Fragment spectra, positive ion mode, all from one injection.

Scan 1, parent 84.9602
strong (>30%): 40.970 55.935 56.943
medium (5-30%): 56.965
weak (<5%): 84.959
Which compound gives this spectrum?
Reads as inorganic or metal-containing ion. (p = 0.80).

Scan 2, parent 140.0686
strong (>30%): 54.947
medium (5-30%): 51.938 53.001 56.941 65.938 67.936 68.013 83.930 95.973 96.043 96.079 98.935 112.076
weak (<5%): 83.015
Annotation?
Best ion formula, uncertain: C5H11NNaO2+. The call may need more than this one scan. Much of the strong signal is not assigned to this ion.

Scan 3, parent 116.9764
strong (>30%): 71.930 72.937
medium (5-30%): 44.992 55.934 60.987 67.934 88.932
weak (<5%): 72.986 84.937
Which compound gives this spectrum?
Reads as inorganic or metal-containing ion. (p = 0.80).

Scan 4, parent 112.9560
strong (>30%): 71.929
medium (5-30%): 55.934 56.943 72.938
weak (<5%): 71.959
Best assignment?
Reads as inorganic or metal-containing ion. (p = 0.80).

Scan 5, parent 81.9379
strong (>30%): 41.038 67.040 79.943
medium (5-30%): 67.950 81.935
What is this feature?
Reads as inorganic or metal-containing ion. This scan alone may not settle the call. (p = 0.78).

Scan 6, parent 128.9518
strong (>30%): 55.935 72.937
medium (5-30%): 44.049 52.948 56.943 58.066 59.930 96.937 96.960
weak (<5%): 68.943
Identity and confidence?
Reads as inorganic or metal-containing ion. (p = 0.80).

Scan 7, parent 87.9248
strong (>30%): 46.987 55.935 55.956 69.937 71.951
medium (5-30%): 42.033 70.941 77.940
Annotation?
Reads as inorganic or metal-containing ion. (p = 0.80).

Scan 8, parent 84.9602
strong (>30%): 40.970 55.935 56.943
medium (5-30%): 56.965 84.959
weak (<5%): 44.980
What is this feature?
Reads as inorganic or metal-containing ion. (p = 0.80).

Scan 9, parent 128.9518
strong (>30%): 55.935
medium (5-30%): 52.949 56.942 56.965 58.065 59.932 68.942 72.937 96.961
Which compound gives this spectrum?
Reads as inorganic or metal-containing ion. (p = 0.80).

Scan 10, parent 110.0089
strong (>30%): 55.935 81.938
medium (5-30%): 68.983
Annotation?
Reads as inorganic or metal-containing ion. (p = 0.80).

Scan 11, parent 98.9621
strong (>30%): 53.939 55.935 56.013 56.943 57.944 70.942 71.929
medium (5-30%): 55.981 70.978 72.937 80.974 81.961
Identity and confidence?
Reads as inorganic or metal-containing ion. (p = 0.80).

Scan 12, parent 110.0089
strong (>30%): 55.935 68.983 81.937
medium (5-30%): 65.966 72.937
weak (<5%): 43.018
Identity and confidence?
Reads as inorganic or metal-containing ion. (p = 0.80).

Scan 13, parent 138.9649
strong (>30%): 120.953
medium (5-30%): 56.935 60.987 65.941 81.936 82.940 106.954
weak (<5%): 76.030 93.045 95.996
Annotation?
Reads as inorganic or metal-containing ion. (p = 0.80).

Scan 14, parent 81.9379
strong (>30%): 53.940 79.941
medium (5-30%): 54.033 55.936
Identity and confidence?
Reads as inorganic or metal-containing ion. (p = 0.80).

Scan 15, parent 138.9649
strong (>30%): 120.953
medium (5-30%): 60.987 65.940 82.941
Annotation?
Reads as inorganic or metal-containing ion. (p = 0.80).

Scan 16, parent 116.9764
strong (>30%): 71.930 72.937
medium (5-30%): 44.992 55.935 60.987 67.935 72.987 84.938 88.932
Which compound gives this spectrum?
Reads as inorganic or metal-containing ion. (p = 0.80).

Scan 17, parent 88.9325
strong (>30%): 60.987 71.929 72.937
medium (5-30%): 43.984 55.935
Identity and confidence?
Reads as inorganic or metal-containing ion. (p = 0.80).

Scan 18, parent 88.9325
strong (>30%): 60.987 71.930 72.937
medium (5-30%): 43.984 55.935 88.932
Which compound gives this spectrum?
Reads as inorganic or metal-containing ion. (p = 0.80).

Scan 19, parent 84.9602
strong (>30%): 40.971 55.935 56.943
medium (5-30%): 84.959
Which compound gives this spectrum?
Reads as inorganic or metal-containing ion. (p = 0.80).

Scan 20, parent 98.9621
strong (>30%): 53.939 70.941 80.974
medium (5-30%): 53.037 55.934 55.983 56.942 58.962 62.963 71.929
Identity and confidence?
Reads as inorganic or metal-containing ion. (p = 0.80).

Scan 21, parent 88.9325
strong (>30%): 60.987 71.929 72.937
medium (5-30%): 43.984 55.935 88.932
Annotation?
Reads as inorganic or metal-containing ion. (p = 0.80).

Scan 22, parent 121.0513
strong (>30%): 94.040 [C4H4N3+ loss of HCN] 121.051 [C5H5N4+ (precursor)]
medium (5-30%): 52.018 [C3H2N+ loss of C2H3N3] 60.987 67.030 [C3H3N2+ loss of C2H2N2] 79.942
Identity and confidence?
Tentatively Purine, c1ncc2nc[nH]c2n1 (C5H4N4, [M+H]+). The call may need more than this one scan. (p = 0.55).
Structure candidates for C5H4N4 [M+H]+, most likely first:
  55% Purine, c1ncc2nc[nH]c2n1
  3% 4-aminopyrimidine-5-carbonitrile, N#Cc1cncnc1N
  42% other

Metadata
Source: Homo sapiens
Instrument: 6545 Q-TOF LC/MS
Study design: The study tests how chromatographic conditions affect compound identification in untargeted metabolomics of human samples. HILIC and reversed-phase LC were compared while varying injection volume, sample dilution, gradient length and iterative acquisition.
Sample: dose: 30 uL injection
Project: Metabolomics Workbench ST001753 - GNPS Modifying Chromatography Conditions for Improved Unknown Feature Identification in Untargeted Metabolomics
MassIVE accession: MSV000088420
